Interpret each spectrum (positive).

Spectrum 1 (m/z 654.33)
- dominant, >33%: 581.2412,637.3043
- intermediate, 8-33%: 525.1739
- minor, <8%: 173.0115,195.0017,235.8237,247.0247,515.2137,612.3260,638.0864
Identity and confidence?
No confident formula. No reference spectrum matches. Retention time: 23.9 min.

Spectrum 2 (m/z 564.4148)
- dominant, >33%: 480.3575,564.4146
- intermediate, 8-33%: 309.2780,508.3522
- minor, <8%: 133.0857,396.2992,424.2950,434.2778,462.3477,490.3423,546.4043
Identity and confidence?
No confident formula. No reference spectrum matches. Retention time: 24.5 min.

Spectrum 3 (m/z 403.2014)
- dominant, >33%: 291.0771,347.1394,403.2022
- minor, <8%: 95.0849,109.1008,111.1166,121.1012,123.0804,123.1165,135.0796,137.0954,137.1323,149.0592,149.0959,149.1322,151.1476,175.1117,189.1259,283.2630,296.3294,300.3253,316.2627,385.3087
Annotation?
No confident formula. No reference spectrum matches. Retention time: 25.4 min.

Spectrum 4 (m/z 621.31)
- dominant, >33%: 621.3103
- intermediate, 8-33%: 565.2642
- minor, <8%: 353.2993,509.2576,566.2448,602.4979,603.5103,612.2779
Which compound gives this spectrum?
No confident formula. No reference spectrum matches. Retention time: 24.1 min.

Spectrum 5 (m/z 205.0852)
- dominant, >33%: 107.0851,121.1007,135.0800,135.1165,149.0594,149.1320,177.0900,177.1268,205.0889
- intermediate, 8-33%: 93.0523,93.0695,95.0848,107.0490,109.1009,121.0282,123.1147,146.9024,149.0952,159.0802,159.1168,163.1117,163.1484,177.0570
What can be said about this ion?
By mass alone: 135.0800 C9H11O+, 109.1009 C8H13+, 107.0851 C8H11+, 107.0490 C7H7O+, 95.0848 C7H11+, 93.0695 C7H9+. No confident formula. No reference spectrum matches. Retention time: 24.2 min.

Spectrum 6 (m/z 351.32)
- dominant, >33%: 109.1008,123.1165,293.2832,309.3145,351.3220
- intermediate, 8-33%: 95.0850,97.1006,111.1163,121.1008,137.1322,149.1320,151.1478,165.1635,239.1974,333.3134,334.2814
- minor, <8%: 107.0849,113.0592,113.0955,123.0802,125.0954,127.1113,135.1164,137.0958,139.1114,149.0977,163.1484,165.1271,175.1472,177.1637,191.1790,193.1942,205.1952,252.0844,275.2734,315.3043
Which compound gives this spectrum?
By mass alone: 151.1478 C11H19+, 149.1320 C11H17+, 139.1114 C9H15O+, 137.1322 C10H17+, 137.0958 C9H13O+, 135.1164 C10H15+, 127.1113 C8H15O+, 123.1165 C9H15+, 123.0802 C8H11O+, 121.1008 C9H13+, 113.0955 C7H13O+, 113.0592 C6H9O2+, 111.1163 C8H15+, 109.1008 C8H13+, 107.0849 C8H11+, 97.1006 C7H13+, 95.0850 C7H11+. No confident formula. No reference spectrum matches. Retention time: 25.2 min.

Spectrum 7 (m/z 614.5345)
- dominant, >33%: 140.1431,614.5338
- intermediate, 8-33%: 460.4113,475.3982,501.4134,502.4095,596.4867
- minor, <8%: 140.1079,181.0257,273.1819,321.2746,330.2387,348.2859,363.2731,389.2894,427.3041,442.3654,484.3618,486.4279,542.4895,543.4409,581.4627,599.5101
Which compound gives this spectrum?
By mass alone: 140.1431 C9H18N+. No confident formula. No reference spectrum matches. Retention time: 23.3 min.

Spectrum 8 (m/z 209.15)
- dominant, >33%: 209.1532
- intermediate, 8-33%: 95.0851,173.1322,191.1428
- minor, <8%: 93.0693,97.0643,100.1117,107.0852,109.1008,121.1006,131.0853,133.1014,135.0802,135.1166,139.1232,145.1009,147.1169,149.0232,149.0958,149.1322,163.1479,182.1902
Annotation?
By mass alone: 149.0958 C10H13O+, 100.1117 C6H14N+. No confident formula. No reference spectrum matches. Retention time: 24.7 min.

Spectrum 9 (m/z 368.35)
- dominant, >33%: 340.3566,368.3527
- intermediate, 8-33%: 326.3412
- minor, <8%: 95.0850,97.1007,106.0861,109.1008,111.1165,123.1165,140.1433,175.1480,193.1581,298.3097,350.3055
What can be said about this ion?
No confident formula. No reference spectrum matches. Retention time: 25.0 min.

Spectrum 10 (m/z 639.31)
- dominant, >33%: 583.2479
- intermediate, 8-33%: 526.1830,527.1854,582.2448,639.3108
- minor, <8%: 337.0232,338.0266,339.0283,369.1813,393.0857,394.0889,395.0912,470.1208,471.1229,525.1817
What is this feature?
No confident formula. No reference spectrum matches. Retention time: 23.5 min.

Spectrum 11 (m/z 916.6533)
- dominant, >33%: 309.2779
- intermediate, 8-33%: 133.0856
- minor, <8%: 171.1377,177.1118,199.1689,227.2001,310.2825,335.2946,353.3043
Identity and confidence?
By mass alone: 171.1377 C10H19O2+, 133.0856 C6H13O3+. No confident formula. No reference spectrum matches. Retention time: 23.4 min.

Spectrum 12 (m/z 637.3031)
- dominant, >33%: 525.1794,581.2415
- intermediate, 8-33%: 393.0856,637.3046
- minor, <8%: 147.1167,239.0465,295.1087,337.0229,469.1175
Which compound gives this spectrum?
No confident formula. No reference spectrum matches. Retention time: 23.7 min.

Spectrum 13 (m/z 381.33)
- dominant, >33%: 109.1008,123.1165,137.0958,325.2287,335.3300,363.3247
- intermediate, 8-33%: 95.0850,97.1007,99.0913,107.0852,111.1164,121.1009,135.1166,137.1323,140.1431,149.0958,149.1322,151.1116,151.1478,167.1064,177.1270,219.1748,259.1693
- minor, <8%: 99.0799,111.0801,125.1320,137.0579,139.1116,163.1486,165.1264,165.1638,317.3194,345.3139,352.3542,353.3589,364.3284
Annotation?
By mass alone: 165.1638 C12H21+, 151.1478 C11H19+, 151.1116 C10H15O+, 149.1322 C11H17+, 149.0958 C10H13O+, 140.1431 C9H18N+, 137.1323 C10H17+, 137.0958 C9H13O+, 135.1166 C10H15+, 125.1320 C9H17+, 123.1165 C9H15+, 121.1009 C9H13+, 111.1164 C8H15+, 111.0801 C7H11O+, 109.1008 C8H13+, 107.0852 C8H11+, 99.0913 C5H11N2+, 99.0799 C6H11O+, 97.1007 C7H13+, 95.0850 C7H11+. No confident formula. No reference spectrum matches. Retention time: 25.7 min.

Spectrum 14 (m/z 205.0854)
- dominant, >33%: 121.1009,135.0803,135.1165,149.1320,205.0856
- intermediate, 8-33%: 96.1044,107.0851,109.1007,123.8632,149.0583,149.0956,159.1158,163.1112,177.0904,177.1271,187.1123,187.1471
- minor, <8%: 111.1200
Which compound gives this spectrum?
By mass alone: 149.0956 C10H13O+, 135.0803 C9H11O+, 107.0851 C8H11+. No confident formula. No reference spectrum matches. Retention time: 23.1 min.

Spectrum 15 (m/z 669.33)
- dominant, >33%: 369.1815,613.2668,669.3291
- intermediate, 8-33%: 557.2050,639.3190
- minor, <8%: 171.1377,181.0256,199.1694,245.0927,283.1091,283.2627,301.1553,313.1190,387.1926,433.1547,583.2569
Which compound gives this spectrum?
No confident formula. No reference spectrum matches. Retention time: 23.6 min.

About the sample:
Species: Homo sapiens
Mass spectrometer: LTQ Orbitrap Velos
Preparation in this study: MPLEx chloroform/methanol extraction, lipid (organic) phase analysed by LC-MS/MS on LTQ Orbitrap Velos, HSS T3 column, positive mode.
Sample metadata: treatment: mock infection; method: lipidomics, positive mode, HSS T3 column, LTQ Orbitrap Velos; time: 48 h; extract: MPLEx chloroform phase (lipids); material: primary human microvascular endothelial cells
Study: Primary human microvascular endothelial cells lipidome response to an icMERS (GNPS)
